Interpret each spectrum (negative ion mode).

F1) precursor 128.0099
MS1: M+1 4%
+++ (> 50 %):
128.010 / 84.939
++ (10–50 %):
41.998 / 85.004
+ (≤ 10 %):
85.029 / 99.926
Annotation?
Ion formula C3H2N3O3-; adduct and structure open. Observed at 6.8 min. Energy setting: 30.

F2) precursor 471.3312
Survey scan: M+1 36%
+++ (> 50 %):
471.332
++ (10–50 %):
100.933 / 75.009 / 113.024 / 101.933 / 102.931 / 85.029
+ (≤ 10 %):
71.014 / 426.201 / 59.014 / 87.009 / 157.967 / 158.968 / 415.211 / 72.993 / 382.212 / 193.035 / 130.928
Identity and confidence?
Fragments with one fitting formula: 113.024 C5H5O3-, 87.009 C3H3O3-, 85.029 C4H5O2-, 75.009 C2H3O3-, 72.993 C2HO3-, 71.014 C3H3O2-, 59.014 C2H3O2-. Often a marker: 113.024 (hexuronic acid or hexose fragment); isomers are possible. No formula scored well. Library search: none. Observed at 6.9 min. Energy setting: 30.

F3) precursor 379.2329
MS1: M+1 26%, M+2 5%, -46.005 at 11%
+++ (> 50 %):
333.228 [C17H33O6- loss of CH2O2]
++ (10–50 %):
116.928 / 99.926
+ (≤ 10 %):
275.150 [C13H23O6- loss of C5H12O2] / 100.933 / 361.146 / 335.168 / 84.939 / 317.157 / 343.136 / 334.231
Identity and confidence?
Best ion formula, uncertain: C18H35O8-. This ion alone may not settle the call. Confidence 0.84. Observed at 6.9 min. Energy setting: 30.

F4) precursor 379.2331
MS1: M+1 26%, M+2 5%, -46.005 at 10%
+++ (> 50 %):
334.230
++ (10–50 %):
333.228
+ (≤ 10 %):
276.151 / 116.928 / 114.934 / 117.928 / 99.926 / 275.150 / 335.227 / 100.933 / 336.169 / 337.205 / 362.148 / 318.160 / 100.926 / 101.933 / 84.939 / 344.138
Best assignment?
Best ion formula, uncertain: C18H35O8-. This ion alone may not settle the call. Some main peaks are unassigned, so the spectrum may be mixed. Observed at 6.9 min. Energy setting: 30.

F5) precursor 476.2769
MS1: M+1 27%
+++ (> 50 %):
476.277 [C23H43NO7P- precursor] / 283.263 [C18H35O2- loss of C5H8NO5P]
++ (10–50 %):
152.995 [C3H6O5P-] / 171.006 [C3H8O6P-] / 192.007 [C5H7NO5P-]
+ (≤ 10 %):
177.091 [C11H13O2-] / 402.239 / 458.333 / 78.959 [O3P-] / 52.921 / 457.331 / 164.071 / 419.254 / 162.069 / 284.268 / 150.068 / 283.304 / 297.243
What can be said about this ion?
Best ion formula, uncertain: C23H43NO7P-. Confidence 0.66. Observed at 6.9 min. Energy setting: 30.
Candidates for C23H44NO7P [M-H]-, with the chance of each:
GP-NAE 18:2, CCCCCC=CCC=CCCCCCCCC(=O)NCCOP(=O)(O)OCC(O)CO 0.43
CCCCCC=CCC=CCCCCCCCC(=O)C(CN)OP(=O)(O)OCC(O)CO 0.05
none of these 0.52

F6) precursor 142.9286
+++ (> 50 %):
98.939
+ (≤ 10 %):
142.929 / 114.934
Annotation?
Likely inorganic or metal-containing ion. This scan alone may not settle the call. Confidence 0.77. Observed at 6.9 min. Energy setting: 30.

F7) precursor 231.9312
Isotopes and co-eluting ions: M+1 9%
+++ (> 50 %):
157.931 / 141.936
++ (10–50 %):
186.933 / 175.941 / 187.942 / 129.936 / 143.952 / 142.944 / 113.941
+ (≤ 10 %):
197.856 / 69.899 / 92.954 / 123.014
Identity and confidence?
Likely inorganic or metal-containing ion. Confidence 0.80. Observed at 6.9 min. Energy setting: 30.

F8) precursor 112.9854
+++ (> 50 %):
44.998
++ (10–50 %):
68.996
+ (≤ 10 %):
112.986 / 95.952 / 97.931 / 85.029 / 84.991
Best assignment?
Best ion formula, uncertain: C2F3O2-. Some main peaks are unassigned, so the spectrum may be mixed. Observed at 6.9 min. Energy setting: 30.

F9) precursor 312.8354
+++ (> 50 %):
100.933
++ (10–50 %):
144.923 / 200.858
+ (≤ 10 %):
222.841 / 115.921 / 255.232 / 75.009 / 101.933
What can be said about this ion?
Likely inorganic or metal-containing ion. Confidence 0.80. Observed at 6.9 min. Energy setting: 30.

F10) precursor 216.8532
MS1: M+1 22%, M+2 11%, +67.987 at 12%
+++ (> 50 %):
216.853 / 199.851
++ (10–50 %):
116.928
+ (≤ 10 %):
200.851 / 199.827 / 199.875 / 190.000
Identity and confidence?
Likely inorganic or metal-containing ion. Confidence 0.80. Observed at 6.9 min. Energy setting: 30.

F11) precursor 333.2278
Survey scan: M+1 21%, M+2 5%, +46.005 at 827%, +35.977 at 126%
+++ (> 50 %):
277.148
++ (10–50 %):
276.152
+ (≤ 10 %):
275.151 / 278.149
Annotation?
Ion formula C17H33O6-; adduct and structure open. This scan alone may not settle the call. Some main peaks are unassigned, so the spectrum may be mixed. Observed at 6.9 min. Energy setting: 30.

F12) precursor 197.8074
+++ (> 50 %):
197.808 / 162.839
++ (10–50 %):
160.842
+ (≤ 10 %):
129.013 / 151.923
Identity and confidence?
Likely inorganic or metal-containing ion. Confidence 0.65. Observed at 6.9 min. Energy setting: 30.

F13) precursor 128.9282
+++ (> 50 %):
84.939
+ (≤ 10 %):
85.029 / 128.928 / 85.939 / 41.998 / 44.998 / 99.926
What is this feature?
Likely inorganic or metal-containing ion. Confidence 0.80. Observed at 6.9 min. Energy setting: 30.

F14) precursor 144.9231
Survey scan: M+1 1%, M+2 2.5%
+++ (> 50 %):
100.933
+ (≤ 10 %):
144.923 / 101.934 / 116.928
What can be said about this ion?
Likely inorganic or metal-containing ion. This scan alone may not settle the call. Confidence 0.78. Observed at 6.9 min. Energy setting: 30.

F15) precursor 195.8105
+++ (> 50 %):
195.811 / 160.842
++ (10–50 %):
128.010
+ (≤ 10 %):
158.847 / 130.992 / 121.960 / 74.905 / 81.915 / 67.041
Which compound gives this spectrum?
Likely inorganic or metal-containing ion. This scan alone may not settle the call. Confidence 0.78. Observed at 6.9 min. Energy setting: 30.

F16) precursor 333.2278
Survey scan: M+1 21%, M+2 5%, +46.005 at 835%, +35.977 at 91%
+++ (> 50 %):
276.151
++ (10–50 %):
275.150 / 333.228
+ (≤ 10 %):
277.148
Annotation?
Ion formula C17H33O6-; adduct and structure open. This scan alone may not settle the call. Some main peaks are unassigned, so the spectrum may be mixed. Observed at 6.9 min. Energy setting: 30.

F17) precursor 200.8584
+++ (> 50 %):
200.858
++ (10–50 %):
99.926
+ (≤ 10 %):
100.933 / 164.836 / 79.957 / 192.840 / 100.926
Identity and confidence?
Likely inorganic or metal-containing ion. Confidence 0.80. Observed at 7.0 min. Energy setting: 30.

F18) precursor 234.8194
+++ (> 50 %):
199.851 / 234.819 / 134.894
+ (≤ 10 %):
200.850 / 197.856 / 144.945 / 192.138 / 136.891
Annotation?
Likely inorganic or metal-containing ion. Confidence 0.80. Observed at 7.0 min. Energy setting: 30.

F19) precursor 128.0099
+++ (> 50 %):
128.010 [C3H2N3O3- precursor] / 84.939
++ (10–50 %):
41.998 [CNO- loss of C2H2N2O2] / 85.004 [C2HN2O2- loss of HNCO]
+ (≤ 10 %):
85.029 / 44.998
Which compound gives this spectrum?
Ion formula C3H2N3O3-; adduct and structure open. Confidence 1.00. Observed at 7.0 min. Energy setting: 30.

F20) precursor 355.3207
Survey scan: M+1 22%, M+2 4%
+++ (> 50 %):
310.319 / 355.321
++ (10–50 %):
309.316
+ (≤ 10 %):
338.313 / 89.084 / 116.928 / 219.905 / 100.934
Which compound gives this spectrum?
Best ion formula, uncertain: C22H43O3-. Some main peaks are unassigned, so the spectrum may be mixed. Observed at 7.0 min. Energy setting: 30.

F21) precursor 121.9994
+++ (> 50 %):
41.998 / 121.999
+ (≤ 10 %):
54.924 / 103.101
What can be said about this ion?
Best ion formula, uncertain: C4N3O2-. This scan alone may not settle the call. Observed at 7.0 min. Energy setting: 30.

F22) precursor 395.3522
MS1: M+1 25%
+++ (> 50 %):
395.352 [C25H47O3- precursor]
++ (10–50 %):
349.346 [C24H45O- loss of CH2O2]
+ (≤ 10 %):
78.959 / 327.289 [C20H39O3- loss of C5H8] / 69.085 / 152.995 / 227.278 / 374.457 / 227.288 / 59.047
Identity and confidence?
Ion formula C25H47O3-; adduct and structure open. This scan alone may not settle the call. Confidence 0.95. Observed at 7.0 min. Energy setting: 30.

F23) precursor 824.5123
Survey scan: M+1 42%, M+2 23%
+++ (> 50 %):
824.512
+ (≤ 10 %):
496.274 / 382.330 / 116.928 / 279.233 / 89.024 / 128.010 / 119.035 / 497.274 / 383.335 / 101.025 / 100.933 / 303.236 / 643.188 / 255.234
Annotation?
Fragments with one fitting formula: 119.035 C4H7O4-, 89.024 C3H5O3-. Often a marker: 89.024 (lactate); isomers are possible. No formula scored well. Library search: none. Observed at 7.0 min. Energy setting: 30.

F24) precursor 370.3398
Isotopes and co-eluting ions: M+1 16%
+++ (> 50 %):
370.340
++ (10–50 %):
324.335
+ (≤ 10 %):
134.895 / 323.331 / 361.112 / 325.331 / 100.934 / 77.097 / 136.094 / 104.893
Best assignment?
Ion formula C23H45O3-; adduct and structure open. What was isolated is the M+1 isotope of that ion. Observed at 7.0 min. Energy setting: 30.

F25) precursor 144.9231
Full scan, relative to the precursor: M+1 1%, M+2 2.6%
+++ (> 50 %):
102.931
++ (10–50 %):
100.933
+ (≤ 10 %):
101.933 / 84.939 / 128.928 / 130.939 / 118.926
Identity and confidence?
Likely inorganic or metal-containing ion. Confidence 0.80. Observed at 7.0 min. Energy setting: 30.

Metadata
Source: Mus musculus
Acquired on: Thermo Orbitrap Exploris 120
Material: ileal contents
Dose: 24 mg/kg
Strain: C57BL/6J
Time: 8 weeks
Extract: 80% methanol-water
Treatment: sodium fluoride (gavage)
Data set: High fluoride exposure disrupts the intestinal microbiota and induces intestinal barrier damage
